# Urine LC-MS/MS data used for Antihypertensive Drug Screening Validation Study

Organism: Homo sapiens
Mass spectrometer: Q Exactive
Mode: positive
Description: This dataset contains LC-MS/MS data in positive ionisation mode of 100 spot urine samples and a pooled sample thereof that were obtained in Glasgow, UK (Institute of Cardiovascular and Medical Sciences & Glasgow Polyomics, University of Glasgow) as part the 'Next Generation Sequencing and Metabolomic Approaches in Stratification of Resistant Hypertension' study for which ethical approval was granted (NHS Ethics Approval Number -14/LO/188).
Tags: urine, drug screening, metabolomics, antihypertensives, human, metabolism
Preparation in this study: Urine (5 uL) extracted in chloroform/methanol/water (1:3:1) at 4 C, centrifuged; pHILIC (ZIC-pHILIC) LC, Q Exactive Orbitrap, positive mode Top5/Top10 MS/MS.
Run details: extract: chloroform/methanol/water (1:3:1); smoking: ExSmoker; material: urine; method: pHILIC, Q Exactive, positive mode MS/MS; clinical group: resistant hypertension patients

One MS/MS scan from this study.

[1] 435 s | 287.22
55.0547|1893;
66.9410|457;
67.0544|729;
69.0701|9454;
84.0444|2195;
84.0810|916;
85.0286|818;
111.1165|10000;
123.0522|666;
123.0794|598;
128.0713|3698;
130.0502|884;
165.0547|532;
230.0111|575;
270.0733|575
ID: Small ions: 111.1165 C8H15+, 85.0286 C4H5O2+, 84.0810 C5H10N+, 84.0444 C4H6NO+, 69.0701 C5H9+, 67.0544 C5H7+, 55.0547 C4H7+. Often a marker: 84.0444 (glutamate or glutamine fragment); isomers are possible.
